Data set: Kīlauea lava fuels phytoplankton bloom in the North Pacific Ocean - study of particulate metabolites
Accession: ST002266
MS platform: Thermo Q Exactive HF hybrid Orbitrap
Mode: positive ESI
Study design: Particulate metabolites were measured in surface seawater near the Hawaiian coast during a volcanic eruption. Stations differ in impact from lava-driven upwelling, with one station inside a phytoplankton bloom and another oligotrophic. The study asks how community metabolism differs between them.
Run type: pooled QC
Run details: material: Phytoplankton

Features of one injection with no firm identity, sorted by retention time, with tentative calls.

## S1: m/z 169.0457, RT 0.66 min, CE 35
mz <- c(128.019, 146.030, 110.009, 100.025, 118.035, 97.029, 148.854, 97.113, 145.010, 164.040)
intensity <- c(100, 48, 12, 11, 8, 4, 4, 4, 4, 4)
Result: Likely magnesium adduct ion: MgC5H9N2O3+. (p = 0.93)

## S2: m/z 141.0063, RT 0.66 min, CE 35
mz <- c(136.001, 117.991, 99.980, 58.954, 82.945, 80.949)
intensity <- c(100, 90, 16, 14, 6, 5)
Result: Likely magnesium adduct ion: MgC4H6N2Cl+. (p = 0.69)

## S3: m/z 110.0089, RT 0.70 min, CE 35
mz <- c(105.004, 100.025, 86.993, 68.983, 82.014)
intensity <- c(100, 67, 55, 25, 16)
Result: Likely magnesium adduct ion: MgC3H4NO2+. (p = 0.97)

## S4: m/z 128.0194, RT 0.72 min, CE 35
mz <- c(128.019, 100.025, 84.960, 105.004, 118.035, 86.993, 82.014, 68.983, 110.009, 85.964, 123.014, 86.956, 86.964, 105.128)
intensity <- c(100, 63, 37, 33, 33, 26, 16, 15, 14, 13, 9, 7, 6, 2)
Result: Likely magnesium adduct ion: MgC3H6NO3+. (p = 0.81)

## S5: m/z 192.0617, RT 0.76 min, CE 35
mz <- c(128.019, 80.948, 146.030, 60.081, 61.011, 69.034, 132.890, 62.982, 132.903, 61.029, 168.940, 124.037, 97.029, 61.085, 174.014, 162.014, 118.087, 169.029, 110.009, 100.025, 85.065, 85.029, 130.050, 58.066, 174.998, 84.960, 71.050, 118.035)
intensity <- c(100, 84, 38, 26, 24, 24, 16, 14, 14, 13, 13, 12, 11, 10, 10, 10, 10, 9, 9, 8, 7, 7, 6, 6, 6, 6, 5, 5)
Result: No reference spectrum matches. No formula scored well.

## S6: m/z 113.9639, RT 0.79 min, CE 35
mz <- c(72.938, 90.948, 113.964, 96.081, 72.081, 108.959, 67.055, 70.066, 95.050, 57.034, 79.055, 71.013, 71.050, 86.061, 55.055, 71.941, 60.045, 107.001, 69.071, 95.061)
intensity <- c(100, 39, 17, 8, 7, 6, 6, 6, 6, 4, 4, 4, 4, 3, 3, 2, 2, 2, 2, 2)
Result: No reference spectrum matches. No formula scored well.

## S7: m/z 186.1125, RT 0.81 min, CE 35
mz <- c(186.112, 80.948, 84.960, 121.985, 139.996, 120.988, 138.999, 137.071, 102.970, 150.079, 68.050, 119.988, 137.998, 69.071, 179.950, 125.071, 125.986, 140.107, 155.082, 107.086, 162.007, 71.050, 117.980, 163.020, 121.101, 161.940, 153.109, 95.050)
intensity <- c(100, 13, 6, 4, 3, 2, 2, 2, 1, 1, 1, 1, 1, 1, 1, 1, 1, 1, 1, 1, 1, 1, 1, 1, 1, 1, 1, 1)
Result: Composition C9H16NO3+; not identified further. This scan alone may not settle the call. The spectrum may be mixed.

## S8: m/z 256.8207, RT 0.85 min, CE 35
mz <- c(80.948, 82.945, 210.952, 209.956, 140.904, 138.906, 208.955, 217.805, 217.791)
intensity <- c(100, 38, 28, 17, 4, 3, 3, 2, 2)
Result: Likely inorganic or metal-containing ion. (p = 0.80)

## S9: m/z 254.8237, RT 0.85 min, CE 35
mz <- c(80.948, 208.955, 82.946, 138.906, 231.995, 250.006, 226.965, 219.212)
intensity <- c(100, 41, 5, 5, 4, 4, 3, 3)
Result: Likely inorganic or metal-containing ion. (p = 0.80)

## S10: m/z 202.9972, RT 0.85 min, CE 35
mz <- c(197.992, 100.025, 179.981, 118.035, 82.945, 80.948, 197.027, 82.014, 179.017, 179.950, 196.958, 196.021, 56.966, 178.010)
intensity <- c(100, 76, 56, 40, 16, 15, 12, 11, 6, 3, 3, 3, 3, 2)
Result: Likely magnesium adduct ion: MgC4H7N2O4S+. (p = 0.50)

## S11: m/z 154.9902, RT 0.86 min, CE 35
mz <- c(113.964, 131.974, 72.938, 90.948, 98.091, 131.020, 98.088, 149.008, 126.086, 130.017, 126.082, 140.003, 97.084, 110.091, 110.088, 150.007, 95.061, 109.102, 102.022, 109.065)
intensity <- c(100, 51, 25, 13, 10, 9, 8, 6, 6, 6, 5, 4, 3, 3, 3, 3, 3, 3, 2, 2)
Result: Likely inorganic or metal-containing ion. (p = 0.80)

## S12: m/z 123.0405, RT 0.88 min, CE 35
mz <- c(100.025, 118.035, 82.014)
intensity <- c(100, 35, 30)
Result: Likely magnesium adduct ion: MgC4H7N2O+. (p = 0.89)

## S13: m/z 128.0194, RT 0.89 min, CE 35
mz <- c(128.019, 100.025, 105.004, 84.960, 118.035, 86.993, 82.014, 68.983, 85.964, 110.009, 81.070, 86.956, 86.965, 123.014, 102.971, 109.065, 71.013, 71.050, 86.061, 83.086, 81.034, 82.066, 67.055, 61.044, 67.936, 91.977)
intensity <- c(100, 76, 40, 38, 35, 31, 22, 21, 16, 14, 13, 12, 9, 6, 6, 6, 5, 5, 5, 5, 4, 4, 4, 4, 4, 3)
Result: Likely magnesium adduct ion: MgC3H6NO3+. (p = 0.81)

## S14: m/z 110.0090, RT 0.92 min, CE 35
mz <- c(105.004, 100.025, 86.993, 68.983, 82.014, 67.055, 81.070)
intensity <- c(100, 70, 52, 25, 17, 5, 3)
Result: Likely magnesium adduct ion: MgC3H4NO2+. (p = 0.96)

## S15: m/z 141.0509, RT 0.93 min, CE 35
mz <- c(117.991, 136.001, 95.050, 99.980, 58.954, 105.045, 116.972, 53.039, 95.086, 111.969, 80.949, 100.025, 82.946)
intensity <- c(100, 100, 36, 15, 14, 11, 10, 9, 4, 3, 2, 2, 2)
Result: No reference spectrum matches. No formula scored well.

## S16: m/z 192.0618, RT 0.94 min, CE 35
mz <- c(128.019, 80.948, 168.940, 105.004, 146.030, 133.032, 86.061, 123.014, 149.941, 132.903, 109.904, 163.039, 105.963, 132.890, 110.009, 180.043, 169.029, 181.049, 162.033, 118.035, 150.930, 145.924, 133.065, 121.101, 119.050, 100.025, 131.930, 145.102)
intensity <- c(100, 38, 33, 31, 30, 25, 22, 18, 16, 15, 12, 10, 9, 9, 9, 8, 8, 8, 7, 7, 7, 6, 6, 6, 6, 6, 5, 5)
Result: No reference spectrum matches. No formula scored well.

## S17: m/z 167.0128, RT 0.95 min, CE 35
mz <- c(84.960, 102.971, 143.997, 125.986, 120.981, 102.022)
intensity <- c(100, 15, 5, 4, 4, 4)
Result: Likely inorganic or metal-containing ion. (p = 0.80)

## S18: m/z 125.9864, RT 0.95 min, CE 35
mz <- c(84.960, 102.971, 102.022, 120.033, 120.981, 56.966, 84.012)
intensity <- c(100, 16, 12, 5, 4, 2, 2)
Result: Likely calcium adduct ion: CaC3H4NO2+. (p = 0.65)

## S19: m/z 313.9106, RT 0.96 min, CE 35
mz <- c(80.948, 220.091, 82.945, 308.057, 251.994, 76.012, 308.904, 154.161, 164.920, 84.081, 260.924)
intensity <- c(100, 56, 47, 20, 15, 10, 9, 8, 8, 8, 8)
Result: Likely inorganic or metal-containing ion. This scan alone may not settle the call. (p = 0.78)
